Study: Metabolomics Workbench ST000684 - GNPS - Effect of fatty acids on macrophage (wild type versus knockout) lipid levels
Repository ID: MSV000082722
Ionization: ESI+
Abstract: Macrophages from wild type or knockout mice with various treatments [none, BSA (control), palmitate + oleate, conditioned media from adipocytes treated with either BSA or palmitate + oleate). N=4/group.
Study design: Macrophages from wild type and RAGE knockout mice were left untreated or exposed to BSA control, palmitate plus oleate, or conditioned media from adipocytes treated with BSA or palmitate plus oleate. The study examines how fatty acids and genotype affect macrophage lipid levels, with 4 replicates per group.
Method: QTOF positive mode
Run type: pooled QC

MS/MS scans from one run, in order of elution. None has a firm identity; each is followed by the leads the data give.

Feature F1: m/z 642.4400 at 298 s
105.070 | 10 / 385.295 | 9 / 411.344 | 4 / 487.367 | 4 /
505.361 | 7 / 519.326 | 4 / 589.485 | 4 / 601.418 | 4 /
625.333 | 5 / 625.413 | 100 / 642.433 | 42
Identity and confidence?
Mass differences fit NH3 to 625.413. By mass alone: 105.070 C8H9+.

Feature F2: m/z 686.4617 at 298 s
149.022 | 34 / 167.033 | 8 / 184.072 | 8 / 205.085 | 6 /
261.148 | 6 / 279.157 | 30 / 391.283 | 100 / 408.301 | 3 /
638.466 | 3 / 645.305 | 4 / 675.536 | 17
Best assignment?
Best ion formula, uncertain: C40H64NO8+. This ion alone may not settle the call. Confidence 0.68.
Peak formulas, by exact mass: 167.033 C8H7O4+; 205.085 C12H13O3+; 261.148 C16H21O3+; 279.157 C16H23O4+; 391.283 C24H39O4+

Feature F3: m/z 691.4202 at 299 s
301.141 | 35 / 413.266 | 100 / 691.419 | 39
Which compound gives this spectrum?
Best ion formula, uncertain: C40H60NaO8+. This scan alone may not settle the call. Confidence 0.73.
Peak formulas, by exact mass: 301.141 C16H22NaO4+; 691.419 C40H60NaO8+ (precursor)

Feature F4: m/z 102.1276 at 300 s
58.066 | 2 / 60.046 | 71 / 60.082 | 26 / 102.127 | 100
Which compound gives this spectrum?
Best ion formula, uncertain: C6H16N+.

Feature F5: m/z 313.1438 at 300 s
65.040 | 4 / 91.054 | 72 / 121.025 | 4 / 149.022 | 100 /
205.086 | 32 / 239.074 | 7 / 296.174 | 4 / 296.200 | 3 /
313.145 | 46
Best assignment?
[M+H]+ of C19H20O4; probably Benzyl butyl phthalate, CCCCOC(=O)c1ccccc1C(=O)OCc1ccccc1 or a near isomer. Confidence 0.81.
Ranked candidates for C19H20O4 [M+H]+: Benzyl butyl phthalate, CCCCOC(=O)c1ccccc1C(=O)OCc1ccccc1 0.45; not listed 0.55
Peak formulas, by exact mass: 91.054 C7H7+; 149.022 C8H5O3+; 205.086 C12H13O3+; 313.145 C19H21O4+ (precursor)

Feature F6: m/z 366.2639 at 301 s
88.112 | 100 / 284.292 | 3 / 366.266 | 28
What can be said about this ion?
Best ion formula, uncertain: C21H36NO4+. This scan alone may not settle the call. Confidence 0.83.
Peak formulas, by exact mass: 88.112 C5H14N+; 366.266 C21H36NO4+ (precursor)

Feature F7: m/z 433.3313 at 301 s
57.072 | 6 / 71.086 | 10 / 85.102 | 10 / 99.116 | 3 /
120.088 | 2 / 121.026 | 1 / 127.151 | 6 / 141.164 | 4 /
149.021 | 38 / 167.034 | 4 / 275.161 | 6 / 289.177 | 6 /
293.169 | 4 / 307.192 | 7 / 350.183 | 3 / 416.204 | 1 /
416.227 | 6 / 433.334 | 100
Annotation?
By mass alone: 141.164 C10H21+, 99.116 C7H15+, 85.102 C6H13+, 71.086 C5H11+.

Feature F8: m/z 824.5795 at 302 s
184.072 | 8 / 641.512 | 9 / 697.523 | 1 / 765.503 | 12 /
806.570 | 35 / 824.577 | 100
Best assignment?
A weak lead: PC 38:5;O, C46H82NO9P, [M+H]+. Confidence 0.59.
Peak formulas, by exact mass: 184.072 C5H15NO4P+; 765.503 C43H74O9P+ loss of C3H9N; 806.570 C46H81NO8P+ loss of H2O; 824.577 C46H83NO9P+ (precursor)

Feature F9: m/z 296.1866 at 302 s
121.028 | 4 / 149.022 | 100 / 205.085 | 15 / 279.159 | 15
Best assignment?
[M+NH4]+ of C16H22O4; probably Dibutyl phthalate, CCCCOC(=O)c1ccccc1C(=O)OCCCC or a near isomer. Confidence 0.90.
Ranked candidates for C16H22O4 [M+NH4]+: Dibutyl phthalate, CCCCOC(=O)c1ccccc1C(=O)OCCCC 0.45; Diisobutyl phthalate, CC(C)COC(=O)c1ccccc1C(=O)OCC(C)C 0.03; not listed 0.52
Peak formulas, by exact mass: 149.022 C8H5O3+; 279.159 C16H23O4+ loss of NH3

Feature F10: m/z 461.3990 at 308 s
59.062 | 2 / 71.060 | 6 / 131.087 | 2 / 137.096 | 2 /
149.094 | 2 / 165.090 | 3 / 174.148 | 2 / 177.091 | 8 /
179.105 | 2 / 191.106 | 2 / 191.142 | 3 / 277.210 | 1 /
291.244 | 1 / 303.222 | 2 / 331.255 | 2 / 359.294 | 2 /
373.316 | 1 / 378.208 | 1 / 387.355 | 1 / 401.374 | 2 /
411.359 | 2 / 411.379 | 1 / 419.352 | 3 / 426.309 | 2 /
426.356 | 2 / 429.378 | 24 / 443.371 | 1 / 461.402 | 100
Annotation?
Mass differences fit C3H6 to 419.352. By mass alone: 137.096 C9H13O+, 71.060 C3H7N2+.

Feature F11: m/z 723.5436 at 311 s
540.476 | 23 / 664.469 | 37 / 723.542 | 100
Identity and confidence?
A weak lead: SM 34:2;O2, C39H77N2O6P, [M+Na]+. Confidence 0.55.
Peak formulas, by exact mass: 664.469 C36H68NNaO6P+ loss of C3H9N; 723.542 C39H77N2NaO6P+ (precursor)

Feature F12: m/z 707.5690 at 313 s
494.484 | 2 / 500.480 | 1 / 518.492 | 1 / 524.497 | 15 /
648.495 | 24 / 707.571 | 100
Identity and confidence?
Mass differences fit C3H9N to 648.495. Tentative formulas, best first: C38H80N2O7P+ 0.12.

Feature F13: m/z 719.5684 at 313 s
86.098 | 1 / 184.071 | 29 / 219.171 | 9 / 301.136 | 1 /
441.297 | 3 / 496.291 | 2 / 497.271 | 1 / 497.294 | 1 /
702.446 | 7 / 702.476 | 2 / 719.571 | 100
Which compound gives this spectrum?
Ion formula C39H80N2O7P+; adduct and structure open. This scan alone may not settle the call.

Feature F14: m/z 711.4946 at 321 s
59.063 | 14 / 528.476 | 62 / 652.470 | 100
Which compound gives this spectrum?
Best ion formula, uncertain: C42H67N2O7+. This ion alone may not settle the call. Confidence 0.81.
Peak formulas, by exact mass: 528.476 C35H62NO2+; 652.470 C41H64O6+•

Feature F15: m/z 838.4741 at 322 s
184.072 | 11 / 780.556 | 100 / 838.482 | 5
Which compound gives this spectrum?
Best ion formula, uncertain: C48H69KN3O7+. This ion alone may not settle the call. Much of the strong signal is not assigned to this ion.

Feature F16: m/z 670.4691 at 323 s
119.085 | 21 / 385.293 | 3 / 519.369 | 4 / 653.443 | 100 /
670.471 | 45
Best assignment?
Ion C40H64NO7+, likely [M+NH4]+ of C40H60O7; structure open. Confidence 0.79.
Ranked candidates for C40H60O7 [M+NH4]+: CCCCCCCCCCCCCCCCCC(=O)OCC(O)C1OC(c2ccc(C)cc2)OC2COC(c3ccc(C)cc3)OC21 0.30; CCCCCCCCCCCCCCCCCC(=O)OCC(O)C1OC(c2ccc(C)c(C)c2)OC2COC(c3ccccc3)OC21 (in silico) 0.03; CCCCCCCCCCCCCCCC(=O)OCC(O)C1OC(c2ccc(CC)cc2)OC2COC(c3ccc(CC)cc3)OC21 (in silico) 0.03; not listed 0.64
Peak formulas, by exact mass: 119.085 C9H11+; 519.369 C31H51O6+; 653.443 C40H61O7+ loss of NH3; 670.471 C40H64NO7+ (precursor)

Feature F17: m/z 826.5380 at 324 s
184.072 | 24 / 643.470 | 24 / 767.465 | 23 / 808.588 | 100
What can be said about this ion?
Ion formula C46H78NNaO8P+; adduct and structure open.

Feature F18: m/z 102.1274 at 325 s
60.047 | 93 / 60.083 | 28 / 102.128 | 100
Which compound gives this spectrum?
Best ion formula, uncertain: C6H16N+.

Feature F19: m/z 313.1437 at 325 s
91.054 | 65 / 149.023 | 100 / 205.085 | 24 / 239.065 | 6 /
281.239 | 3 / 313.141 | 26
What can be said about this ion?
[M+H]+ of C19H20O4; probably Benzyl butyl phthalate, CCCCOC(=O)c1ccccc1C(=O)OCc1ccccc1 or a near isomer. Confidence 0.81.
Ranked candidates for C19H20O4 [M+H]+: Benzyl butyl phthalate, CCCCOC(=O)c1ccccc1C(=O)OCc1ccccc1 0.45; not listed 0.55
Peak formulas, by exact mass: 91.054 C7H7+; 149.023 C8H5O3+; 205.085 C12H13O3+; 313.141 C19H21O4+ (precursor)
